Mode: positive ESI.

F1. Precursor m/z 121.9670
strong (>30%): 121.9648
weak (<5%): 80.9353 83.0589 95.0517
Reads as inorganic or metal-containing ion. This scan alone may not settle the call. Confidence 0.75. RT = 600 s

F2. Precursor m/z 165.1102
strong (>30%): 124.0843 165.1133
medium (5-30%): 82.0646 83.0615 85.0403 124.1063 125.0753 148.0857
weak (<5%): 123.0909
By mass alone: 82.0646 C5H8N+. RT = 602 s

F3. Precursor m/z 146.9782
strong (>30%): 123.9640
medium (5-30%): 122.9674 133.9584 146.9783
Reads as inorganic or metal-containing ion. Confidence 0.80. RT = 605 s

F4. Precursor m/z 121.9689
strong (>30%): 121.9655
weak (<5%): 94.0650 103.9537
Reads as inorganic or metal-containing ion. This scan alone may not settle the call. Confidence 0.74. RT = 606 s

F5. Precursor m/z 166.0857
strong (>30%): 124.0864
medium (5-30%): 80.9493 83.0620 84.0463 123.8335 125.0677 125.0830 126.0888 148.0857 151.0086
Tentative composition C9H12NO2+. This scan alone may not settle the call. RT = 615 s

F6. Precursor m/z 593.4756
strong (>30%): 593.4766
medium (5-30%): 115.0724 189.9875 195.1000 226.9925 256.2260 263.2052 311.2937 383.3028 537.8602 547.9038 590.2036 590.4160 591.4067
Tentative composition C36H65O6+. This scan alone may not settle the call. RT = 616 s

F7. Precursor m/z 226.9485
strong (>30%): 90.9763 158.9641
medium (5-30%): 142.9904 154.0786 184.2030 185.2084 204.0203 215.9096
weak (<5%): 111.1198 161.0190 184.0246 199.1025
Reads as inorganic or metal-containing ion. This scan alone may not settle the call. Confidence 0.76. RT = 619 s

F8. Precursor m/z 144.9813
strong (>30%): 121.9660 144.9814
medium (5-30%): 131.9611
Reads as inorganic or metal-containing ion. Confidence 0.80. RT = 622 s

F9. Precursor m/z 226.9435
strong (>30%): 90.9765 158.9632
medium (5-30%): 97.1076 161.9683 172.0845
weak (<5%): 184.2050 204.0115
Reads as inorganic or metal-containing ion. This scan alone may not settle the call. Confidence 0.74. RT = 625 s

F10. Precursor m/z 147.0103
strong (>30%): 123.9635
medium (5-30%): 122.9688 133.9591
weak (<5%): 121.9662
Reads as inorganic or metal-containing ion. Confidence 0.80. RT = 625 s

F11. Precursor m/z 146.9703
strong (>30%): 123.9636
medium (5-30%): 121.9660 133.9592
Reads as inorganic or metal-containing ion. Confidence 0.80. RT = 626 s

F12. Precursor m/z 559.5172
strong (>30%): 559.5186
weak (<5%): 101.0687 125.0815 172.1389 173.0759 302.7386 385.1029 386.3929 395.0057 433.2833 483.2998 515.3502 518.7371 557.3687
Tentative composition C34H68N2NaO2+. This ion alone may not settle the call. RT = 628 s

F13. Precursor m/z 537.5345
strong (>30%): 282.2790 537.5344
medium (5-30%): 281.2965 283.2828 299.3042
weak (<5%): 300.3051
Likely formula C34H68N2O2 ([M+H]+, ion C34H69N2O2+). This scan alone may not settle the call. Confidence 0.93. RT = 630 s.
Annotated peaks: 282.2790 C18H36NO+ | 299.3042 C18H39N2O+ | 537.5344 precursor
Structure candidates for C34H68N2O2 [M+H]+, most likely first: N-[2-(hexadecanoylamino)ethyl]hexadecanamide, CCCCCCCCCCCCCCCC(=O)NCCNC(=O)CCCCCCCCCCCCCCC: 0.45 | not listed: 0.55

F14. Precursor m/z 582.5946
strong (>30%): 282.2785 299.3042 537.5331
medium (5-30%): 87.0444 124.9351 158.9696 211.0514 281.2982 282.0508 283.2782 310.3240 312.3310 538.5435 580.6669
[M+NH4]+ of C36H72N2O2; a weak lead is N-[2-(hexadecanoylamino)ethyl]octadecanamide, CCCCCCCCCCCCCCCCCC(=O)NCCNC(=O)CCCCCCCCCCCCCCC or something close to it. This scan alone may not settle the call. Confidence 0.65. RT = 630 s.
Annotated peaks: 87.0444 C4H7O2+ | 282.2785 C18H36NO+ | 299.3042 C18H39N2O+ | 537.5331 C34H69N2O2+
Structure candidates for C36H72N2O2 [M+NH4]+, most likely first: N-[2-(hexadecanoylamino)ethyl]octadecanamide, CCCCCCCCCCCCCCCCCC(=O)NCCNC(=O)CCCCCCCCCCCCCCC: 0.65 | not listed: 0.35

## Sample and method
Organism: Homo sapiens
Instrument: maXis impact HD
Study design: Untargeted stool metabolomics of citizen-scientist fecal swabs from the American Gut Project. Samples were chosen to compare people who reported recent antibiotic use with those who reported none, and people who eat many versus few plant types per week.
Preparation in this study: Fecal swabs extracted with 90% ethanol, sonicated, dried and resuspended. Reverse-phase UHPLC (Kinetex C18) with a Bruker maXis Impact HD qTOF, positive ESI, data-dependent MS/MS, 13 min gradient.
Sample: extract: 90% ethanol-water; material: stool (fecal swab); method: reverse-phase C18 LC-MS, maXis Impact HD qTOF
Title: American Gut Phase 1 - Metabolomics
